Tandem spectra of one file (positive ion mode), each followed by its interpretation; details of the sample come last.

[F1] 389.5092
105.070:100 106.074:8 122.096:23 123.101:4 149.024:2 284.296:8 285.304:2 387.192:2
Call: By mass alone: 122.096 C8H12N+, 105.070 C8H9+. Elutes at 598 s.

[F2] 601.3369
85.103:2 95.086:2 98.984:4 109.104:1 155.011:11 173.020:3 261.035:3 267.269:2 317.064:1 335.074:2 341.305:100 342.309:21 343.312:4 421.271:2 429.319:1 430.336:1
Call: Probably LPI 18:0, C27H53O12P, as [M+H]+. Confidence 0.78. Elutes at 451 s.
Peak formulas, by exact mass: 155.011 = C3H8O5P+; 341.305 = C21H41O3+

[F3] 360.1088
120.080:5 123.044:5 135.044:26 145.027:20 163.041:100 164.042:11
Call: By mass alone: 123.044 C7H7O2+, 120.080 C8H10N+. Elutes at 211 s.

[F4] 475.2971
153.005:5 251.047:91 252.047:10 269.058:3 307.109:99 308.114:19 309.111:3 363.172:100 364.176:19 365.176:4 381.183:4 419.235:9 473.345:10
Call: Likely formula C28H43O4P ([M+H]+, ion C28H44O4P+). Class: Organic phosphoric acids and derivatives. Confidence 0.90. Elutes at 630 s.
Chance of each structure for C28H43O4P [M+H]+: bis(2,4-ditert-butylphenyl) hydrogen phosphate, CC(C)(C)c1ccc(OP(=O)(O)Oc2ccc(C(C)(C)C)cc2C(C)(C)C)c(C(C)(C)C)c1: 0.30; bis(2,6-ditert-butylphenyl) hydrogen phosphate, CC(C)(C)c1cccc(C(C)(C)C)c1OP(=O)(O)Oc1c(C(C)(C)C)cccc1C(C)(C)C: 0.07; CC(C)(C)CC(C)(C)c1ccc(OP(=O)(O)Oc2ccc(C(C)(C)CC(C)(C)C)cc2)cc1: 0.04; bis(3,5-ditert-butylphenyl) hydrogen phosphate, CC(C)(C)c1cc(OP(=O)(O)Oc2cc(C(C)(C)C)cc(C(C)(C)C)c2)cc(C(C)(C)C)c1: 0.03; none of these: 0.56
Peak formulas, by exact mass: 251.047 = C12H12O4P+; 307.109 = C16H20O4P+ (C12H24 lost); 363.172 = C20H28O4P+ (C8H16 lost); 419.235 = C24H36O4P+ (C4H8 lost)

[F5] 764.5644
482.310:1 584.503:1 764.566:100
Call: Probably HexCer 36:2;O3, C42H79NO9, as [M+Na]+. This ion alone may not settle the call. Confidence 0.90. Elutes at 632 s.
Peak formulas, by exact mass: 584.503 = C36H67NNaO3+ (C6H12O6 lost); 764.566 = C42H79NNaO9+ (precursor)

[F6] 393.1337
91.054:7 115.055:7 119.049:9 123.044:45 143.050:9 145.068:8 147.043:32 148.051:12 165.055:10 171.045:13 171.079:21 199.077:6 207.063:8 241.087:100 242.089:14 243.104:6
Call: Best ion formula, uncertain: C23H21O6+. This scan alone may not settle the call. Elutes at 302 s.

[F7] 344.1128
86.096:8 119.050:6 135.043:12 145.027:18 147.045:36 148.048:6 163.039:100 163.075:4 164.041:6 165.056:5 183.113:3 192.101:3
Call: Best ion formula, uncertain: C18H18NO6+. This ion alone may not settle the call. Confidence 0.53. Elutes at 226 s.
Peak formulas, by exact mass: 119.050 = C8H7O+; 135.043 = C8H7O2+; 163.039 = C9H7O3+ (C9H11NO3 lost); 165.056 = C9H9O3+ (C9H9NO3 lost)

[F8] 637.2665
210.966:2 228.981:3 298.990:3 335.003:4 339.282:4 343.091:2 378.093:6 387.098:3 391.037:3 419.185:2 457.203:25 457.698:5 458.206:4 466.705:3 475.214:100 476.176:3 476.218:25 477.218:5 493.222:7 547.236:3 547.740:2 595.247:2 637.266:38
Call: Mass differences fit C6H10O5 to 475.214, C6H12O6 to 457.203. Elutes at 423 s.

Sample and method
Source given for the study: food metagenome
Instrument: maXis
Study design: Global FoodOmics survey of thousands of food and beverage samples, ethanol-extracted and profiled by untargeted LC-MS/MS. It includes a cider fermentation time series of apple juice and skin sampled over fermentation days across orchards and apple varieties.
Material: food
Extract: ethanol-water
Method: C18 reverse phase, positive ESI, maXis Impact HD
Title: GFOP - Food - Plate1-26;28
Tags: Food, Global FoodOmics, GFOP, Beverage
